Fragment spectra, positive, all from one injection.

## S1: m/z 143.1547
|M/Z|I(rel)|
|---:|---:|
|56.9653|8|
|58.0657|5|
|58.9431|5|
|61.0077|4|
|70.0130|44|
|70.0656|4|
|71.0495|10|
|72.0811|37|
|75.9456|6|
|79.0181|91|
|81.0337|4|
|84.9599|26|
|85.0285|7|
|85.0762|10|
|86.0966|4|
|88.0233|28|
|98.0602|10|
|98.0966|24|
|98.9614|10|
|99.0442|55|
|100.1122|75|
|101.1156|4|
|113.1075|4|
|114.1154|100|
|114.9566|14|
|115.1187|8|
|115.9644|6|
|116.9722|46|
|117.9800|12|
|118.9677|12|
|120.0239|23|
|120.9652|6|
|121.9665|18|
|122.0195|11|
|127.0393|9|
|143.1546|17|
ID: Ion C8H19N2+, likely [M+H]+ of C8H18N2; structure open. Much of the strong signal is not assigned to this ion. Retention 4.1 min.

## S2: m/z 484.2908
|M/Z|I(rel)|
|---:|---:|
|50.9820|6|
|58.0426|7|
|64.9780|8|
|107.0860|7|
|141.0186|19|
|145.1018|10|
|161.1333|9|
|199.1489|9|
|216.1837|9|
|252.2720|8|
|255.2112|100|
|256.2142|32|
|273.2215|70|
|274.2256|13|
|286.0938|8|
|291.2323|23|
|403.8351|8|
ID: [M+NH4]+ of C25H38O8; probably Androsterone glucuronide, CC12CCC3C(CCC4CC(OC5OC(C(=O)O)C(O)C(O)C5O)CCC43C)C1CCC2=O or a near isomer. Retention 4.0 min.
Possible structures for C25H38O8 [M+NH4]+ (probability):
  Androsterone glucuronide, CC12CCC3C(CCC4CC(OC5OC(C(=O)O)C(O)C(O)C5O)CCC43C)C1CCC2=O: 0.72
  5alpha-dihydrotestosterone 17-O-(beta-glucuronate), CC12CCC(=O)CC1CCC1C2CCC2(C)C(OC3OC(C(=O)O)C(O)C(O)C3O)CCC12: 0.05
  something else: 0.23

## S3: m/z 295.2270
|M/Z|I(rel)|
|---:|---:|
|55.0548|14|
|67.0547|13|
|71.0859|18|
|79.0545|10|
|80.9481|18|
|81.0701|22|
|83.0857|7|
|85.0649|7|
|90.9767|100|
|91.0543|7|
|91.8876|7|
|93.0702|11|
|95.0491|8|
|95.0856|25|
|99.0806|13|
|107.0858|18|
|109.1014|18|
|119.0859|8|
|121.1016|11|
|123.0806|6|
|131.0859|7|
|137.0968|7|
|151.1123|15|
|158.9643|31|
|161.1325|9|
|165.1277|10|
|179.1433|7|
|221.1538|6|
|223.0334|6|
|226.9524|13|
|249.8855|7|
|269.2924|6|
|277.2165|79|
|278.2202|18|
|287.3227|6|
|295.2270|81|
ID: Ion C18H31O3+, likely [M+H]+ of C18H30O3; structure open. Retention 4.1 min.

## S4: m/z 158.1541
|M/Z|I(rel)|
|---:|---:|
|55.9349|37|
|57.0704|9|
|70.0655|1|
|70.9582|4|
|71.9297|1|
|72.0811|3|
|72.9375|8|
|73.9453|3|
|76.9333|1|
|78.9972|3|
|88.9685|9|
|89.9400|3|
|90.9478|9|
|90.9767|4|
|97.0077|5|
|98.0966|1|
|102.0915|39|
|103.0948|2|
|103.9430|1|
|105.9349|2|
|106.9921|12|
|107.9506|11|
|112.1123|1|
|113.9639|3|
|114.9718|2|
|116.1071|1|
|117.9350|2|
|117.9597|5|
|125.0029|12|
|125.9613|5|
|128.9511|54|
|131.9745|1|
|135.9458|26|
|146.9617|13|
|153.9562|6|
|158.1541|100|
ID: Ion formula probably C9H20NO+. A better scan would help confirm this. Much of the strong signal is not assigned to this ion. Retention 4.1 min.

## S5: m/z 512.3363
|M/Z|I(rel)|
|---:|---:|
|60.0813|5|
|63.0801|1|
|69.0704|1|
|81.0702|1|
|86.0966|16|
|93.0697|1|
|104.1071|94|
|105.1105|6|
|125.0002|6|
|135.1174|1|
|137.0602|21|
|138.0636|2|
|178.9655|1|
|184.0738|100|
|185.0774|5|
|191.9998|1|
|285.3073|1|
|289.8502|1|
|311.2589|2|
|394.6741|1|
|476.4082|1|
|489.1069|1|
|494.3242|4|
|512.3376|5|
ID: A weak lead: LPC 16:0;O, C24H50NO8P, [M+H]+. Retention 4.1 min.

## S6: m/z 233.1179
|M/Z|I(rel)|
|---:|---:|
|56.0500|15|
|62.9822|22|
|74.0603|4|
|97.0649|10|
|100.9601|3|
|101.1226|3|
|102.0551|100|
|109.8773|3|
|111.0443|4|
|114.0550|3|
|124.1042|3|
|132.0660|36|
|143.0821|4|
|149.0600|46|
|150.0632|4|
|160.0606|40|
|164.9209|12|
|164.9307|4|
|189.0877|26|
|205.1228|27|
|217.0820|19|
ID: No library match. No formula scored well. Precursor loses CO to 205.1228. By mass alone: 97.0649 C6H9O+, 56.0500 C3H6N+. Retention 4.1 min.

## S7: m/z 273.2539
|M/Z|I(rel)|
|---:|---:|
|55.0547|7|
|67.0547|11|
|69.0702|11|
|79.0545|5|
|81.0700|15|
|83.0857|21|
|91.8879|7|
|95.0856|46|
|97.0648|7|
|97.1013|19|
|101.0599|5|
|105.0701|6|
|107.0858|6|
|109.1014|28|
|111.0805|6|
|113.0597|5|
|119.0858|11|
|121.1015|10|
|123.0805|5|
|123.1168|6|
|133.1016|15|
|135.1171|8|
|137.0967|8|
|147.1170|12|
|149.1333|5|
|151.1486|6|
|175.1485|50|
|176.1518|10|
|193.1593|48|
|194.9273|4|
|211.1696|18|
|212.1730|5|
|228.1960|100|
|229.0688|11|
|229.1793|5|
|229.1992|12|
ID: Ion formula probably C15H33N2O2+. The call may need more than this one scan. Retention 4.1 min.

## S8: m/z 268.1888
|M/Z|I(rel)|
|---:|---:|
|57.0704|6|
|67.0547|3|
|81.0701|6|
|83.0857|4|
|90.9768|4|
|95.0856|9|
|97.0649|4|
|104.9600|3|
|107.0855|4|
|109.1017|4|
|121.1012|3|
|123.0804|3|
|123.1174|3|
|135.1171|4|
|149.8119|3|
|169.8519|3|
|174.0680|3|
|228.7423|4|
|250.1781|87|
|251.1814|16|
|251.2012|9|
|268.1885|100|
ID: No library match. Tentative formulas, best first: C13H27NNaO3+ 0.20. Precursor loses H2O to 250.1781. By mass alone: 57.0704 C4H9+. Retention 4.1 min.

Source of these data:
Organism or sample type: Homo sapiens
Acquired on: Q Exactive
Study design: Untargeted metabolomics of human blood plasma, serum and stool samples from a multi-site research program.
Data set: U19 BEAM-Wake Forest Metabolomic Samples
Tags: Serum, Plasma, Fecal
